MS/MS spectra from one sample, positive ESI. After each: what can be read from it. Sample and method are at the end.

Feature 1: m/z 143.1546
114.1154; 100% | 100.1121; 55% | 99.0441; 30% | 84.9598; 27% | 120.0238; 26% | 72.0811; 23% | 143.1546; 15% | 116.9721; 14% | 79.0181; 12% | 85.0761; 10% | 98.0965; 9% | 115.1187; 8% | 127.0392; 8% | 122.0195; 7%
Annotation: Ion C8H19N2+, likely [M+H]+ of C8H18N2; structure open. Observed at 3.2 min.
Annotated peaks: 72.0811 = C4H10N+ (loss of C4H9N); 85.0761 = C4H9N2+ (loss of C4H10); 98.0965 = C6H12N+ (loss of C2H7N); 100.1121 = C6H14N+ (loss of C2H5N); 143.1546 = precursor

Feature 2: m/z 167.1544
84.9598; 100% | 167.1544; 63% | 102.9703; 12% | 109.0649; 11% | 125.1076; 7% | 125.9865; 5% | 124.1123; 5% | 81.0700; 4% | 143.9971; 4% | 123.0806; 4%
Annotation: Best ion formula, uncertain: C10H19N2+. This spectrum alone may not be enough to confirm it. Much of the strong signal is not assigned to this ion. Observed at 3.1 min.

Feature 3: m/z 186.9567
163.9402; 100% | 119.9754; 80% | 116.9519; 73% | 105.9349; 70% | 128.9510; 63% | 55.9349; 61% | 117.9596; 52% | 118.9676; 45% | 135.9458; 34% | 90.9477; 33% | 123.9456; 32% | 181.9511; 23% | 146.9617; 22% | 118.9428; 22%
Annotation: Reads as inorganic or metal-containing ion. Observed at 3.2 min.

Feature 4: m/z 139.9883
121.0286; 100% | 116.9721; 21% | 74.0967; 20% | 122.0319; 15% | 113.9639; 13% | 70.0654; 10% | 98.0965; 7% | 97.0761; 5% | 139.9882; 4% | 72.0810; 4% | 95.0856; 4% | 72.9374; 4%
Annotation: Reads as inorganic or metal-containing ion. A better scan would help confirm this. Observed at 3.1 min.

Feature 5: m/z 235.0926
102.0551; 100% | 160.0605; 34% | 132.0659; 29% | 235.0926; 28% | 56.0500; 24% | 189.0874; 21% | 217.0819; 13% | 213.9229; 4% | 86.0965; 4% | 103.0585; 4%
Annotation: Likely Ethylenediaminetriacetic acid, O=C(O)CNCCN(CC(=O)O)CC(=O)O (C8H14N2O6, [M+H]+). Likely class: Carboxylic acids and derivatives. Observed at 3.2 min.
Annotated peaks: 56.0500 = C3H6N+; 86.0965 = C5H12N+; 102.0551 = C4H8NO2+ from *CCNCC(=O)O; 132.0659 = C5H10NO3+; 160.0605 = C6H10NO4+ from *CCN(CC(=O)O)CC(=O)O; 189.0874 = C7H13N2O4+ (loss of CH2O2); 217.0819 = C8H13N2O5+ (loss of H2O); 235.0926 = precursor
Ranked candidates for C8H14N2O6 [M+H]+: Ethylenediaminetriacetic acid, O=C(O)CNCCN(CC(=O)O)CC(=O)O (71%); none of these (29%)

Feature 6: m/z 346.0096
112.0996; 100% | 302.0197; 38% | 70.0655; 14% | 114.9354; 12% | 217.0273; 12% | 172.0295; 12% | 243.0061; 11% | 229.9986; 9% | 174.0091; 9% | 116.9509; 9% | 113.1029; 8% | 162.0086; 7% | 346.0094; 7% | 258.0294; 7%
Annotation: Likely iron adduct ion: FeC10H14N2O8+. A better scan would help confirm this. Observed at 3.1 min.

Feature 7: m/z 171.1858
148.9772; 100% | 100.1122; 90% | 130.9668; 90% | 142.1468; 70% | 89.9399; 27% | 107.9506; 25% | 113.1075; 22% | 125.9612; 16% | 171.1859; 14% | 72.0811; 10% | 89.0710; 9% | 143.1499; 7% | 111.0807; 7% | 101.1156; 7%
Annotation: Composition C10H23N2+; not identified further. A better scan would help confirm this. Much of the strong signal is not assigned to this ion. Observed at 3.1 min.

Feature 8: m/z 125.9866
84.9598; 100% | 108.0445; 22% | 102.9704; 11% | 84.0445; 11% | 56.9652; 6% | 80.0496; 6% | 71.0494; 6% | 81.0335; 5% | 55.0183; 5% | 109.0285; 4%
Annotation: Likely calcium adduct ion: CaC3H4NO2+. Observed at 3.1 min.

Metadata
Organism or sample type: Homo sapiens
Acquired on: Q Exactive
Study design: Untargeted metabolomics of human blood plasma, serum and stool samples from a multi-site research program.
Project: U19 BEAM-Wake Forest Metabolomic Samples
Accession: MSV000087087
